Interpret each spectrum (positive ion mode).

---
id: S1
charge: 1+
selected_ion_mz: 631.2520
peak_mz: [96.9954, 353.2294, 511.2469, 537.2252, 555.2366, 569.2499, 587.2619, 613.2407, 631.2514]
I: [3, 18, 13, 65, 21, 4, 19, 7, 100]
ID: Mass differences fit H2O to 613.2407, CO2 to 587.2619. Formula candidates: C28H43N2O12S+ 0.69. Assuming C28H43N2O12S+: peaks explained: 613.2407 C28H41N2O11S+, 587.2619 C27H43N2O10S+, 555.2366 C26H39N2O9S+, 537.2252 C26H37N2O8S+, 511.2469 C25H39N2O7S+, 353.2294 C24H33S+. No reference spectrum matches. Retention time: 1163 s.

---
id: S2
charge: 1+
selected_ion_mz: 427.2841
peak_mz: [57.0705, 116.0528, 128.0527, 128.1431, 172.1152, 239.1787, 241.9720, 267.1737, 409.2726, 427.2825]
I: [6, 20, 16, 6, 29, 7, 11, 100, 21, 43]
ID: Assigned ions: 409.2726 C27H37O3+, 267.1737 C19H23O+, 239.1787 C18H23+, 57.0705 C4H9+. Ion formula probably C27H39O4+. Retention time: 1088 s.

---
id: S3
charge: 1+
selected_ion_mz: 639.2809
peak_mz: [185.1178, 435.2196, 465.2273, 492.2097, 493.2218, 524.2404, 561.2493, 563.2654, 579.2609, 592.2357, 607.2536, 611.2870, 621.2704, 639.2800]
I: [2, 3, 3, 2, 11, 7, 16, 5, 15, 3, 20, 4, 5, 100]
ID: Mass differences fit H2O to 621.2704, CO to 611.2870, C2H4O2 to 579.2609. Ion formula probably C36H39N4O7+. Class: Tetrapyrroles and derivatives. Retention time: 1195 s.

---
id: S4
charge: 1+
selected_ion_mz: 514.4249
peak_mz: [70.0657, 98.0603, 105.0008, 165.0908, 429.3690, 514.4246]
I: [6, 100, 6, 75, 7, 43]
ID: Formula candidates: C33H56NO3+ 0.87. The first would be C33H55NO3 as [M+H]+. Assuming C33H56NO3+: peaks explained: 165.0908 C10H13O2+, 98.0603 C5H8NO+, 70.0657 C4H8N+. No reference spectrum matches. Retention time: 1216 s.

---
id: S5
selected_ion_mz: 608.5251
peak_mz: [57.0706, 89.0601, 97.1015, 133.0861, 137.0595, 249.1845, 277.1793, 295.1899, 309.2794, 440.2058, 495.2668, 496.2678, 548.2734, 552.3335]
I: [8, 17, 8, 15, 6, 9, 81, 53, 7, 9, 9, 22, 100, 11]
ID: Low-mass fragments fit 133.0861 C6H13O3+, 97.1015 C7H13+, 89.0601 C4H9O2+. No confident formula. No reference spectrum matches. Retention time: 1242 s.

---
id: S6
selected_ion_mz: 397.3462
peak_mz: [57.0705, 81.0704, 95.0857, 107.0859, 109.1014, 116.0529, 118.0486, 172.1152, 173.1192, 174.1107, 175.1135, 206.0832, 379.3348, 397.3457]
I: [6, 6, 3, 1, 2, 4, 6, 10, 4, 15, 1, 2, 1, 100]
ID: Assigned ions: 81.0704 C6H9+, 57.0705 C4H9+. Ion formula probably C28H45O+. Retention time: 1181 s.

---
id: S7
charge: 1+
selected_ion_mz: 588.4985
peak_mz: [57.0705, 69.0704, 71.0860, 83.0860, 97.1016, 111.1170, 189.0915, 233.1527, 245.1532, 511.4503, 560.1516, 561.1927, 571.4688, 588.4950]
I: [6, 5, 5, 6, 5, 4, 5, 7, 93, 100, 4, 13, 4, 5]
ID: Main product ions: 511.4503 C35H59O2+, 245.1532 C16H21O2+, 233.1527 C15H21O2+, 83.0860 C6H11+, 69.0704 C5H9+, 57.0705 C4H9+. Ion formula probably C37H66NO4+. Retention time: 1199 s.

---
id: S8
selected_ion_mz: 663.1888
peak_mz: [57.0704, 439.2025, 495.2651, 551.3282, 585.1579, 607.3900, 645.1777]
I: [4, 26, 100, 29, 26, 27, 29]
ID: Mass differences fit H2O to 645.1777. Formula candidates: C32H38BrF2N2O6+ 0.88; C33H37ClN2NaO7S+ 0.12. The first would be C32H37BrF2N2O6 as [M+H]+. Assuming C32H38BrF2N2O6+: peaks explained: 645.1777 C32H36BrF2N2O5+, 585.1579 C29H34BrN2O6+, 57.0704 C4H9+. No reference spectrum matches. Retention time: 1139 s.

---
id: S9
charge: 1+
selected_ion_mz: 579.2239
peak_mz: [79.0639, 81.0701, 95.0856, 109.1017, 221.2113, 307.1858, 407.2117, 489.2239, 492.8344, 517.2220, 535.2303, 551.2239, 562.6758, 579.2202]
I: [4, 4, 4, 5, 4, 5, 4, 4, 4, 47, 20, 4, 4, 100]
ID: Low-mass fragments fit 95.0856 C7H11+, 81.0701 C6H9+. No confident formula. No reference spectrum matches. Retention time: 1094 s.

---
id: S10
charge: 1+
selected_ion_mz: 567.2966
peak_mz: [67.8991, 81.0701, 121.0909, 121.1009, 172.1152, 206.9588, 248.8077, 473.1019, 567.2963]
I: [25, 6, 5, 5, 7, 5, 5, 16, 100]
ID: Low-mass fragments fit 121.1009 C9H13+, 81.0701 C6H9+. No confident formula. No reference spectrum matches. Retention time: 1047 s.

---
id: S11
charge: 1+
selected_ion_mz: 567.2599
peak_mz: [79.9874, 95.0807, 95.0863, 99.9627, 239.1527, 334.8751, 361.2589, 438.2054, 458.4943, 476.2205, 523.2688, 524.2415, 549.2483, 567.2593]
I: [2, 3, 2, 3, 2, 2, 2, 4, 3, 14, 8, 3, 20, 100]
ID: Peaks explained: 549.2483 C33H33N4O4+, 523.2688 C32H35N4O3+, 438.2054 C29H28NO3+. C33H35N4O5+; most likely C33H34N4O5 as [M+H]+. No structure assigned. Class: Tetrapyrroles and derivatives. Retention time: 1033 s.

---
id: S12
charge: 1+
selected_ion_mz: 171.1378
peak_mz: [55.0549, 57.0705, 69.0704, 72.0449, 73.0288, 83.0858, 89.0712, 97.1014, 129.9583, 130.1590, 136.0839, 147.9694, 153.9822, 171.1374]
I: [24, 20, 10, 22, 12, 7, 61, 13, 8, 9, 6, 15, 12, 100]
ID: Assigned ions: 97.1014 C7H13+, 57.0705 C4H9+, 55.0549 C4H7+. Ion formula probably C10H19O2+. Retention time: 1038 s.

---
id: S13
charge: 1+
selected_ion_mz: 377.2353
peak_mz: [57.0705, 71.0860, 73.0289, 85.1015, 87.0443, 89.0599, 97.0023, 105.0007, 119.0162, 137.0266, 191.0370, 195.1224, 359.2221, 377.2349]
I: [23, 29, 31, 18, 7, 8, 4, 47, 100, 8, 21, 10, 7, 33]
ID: Fragment formulas: 119.0162 C4H7O2S+, 105.0007 C3H5O2S+, 73.0289 C3H5O2+, 71.0860 C5H11+. C19H37O5S+; most likely C19H36O5S as [M+H]+. No structure assigned. Class: Carboxylic acids and derivatives. Retention time: 1051 s.

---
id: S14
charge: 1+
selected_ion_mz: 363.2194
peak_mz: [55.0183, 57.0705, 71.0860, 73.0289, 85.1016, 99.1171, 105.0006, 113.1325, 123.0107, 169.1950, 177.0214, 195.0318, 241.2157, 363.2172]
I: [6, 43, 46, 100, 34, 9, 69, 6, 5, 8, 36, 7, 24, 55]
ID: Low-mass fragments fit 169.1950 C12H25+, 113.1325 C8H17+, 99.1171 C7H15+, 85.1016 C6H13+. No confident formula. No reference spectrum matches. Retention time: 974 s.

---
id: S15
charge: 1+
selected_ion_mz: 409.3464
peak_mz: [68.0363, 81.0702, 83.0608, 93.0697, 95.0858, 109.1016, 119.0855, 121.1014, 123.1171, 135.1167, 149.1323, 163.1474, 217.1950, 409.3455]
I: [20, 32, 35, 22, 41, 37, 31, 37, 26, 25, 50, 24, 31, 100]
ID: Assigned ions: 149.1323 C11H17+, 121.1014 C9H13+, 95.0858 C7H11+. Ion formula probably C29H45O+. Retention time: 1169 s.

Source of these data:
Organism or sample type: Solanum argenteum
MS platform: Q Exactive Plus
Preparation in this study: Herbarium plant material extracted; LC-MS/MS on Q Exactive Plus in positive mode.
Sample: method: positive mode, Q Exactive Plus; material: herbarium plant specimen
Title: RFA Herbarium Solanum samples 2018
Keywords: Solanum, Herbarium
Accession: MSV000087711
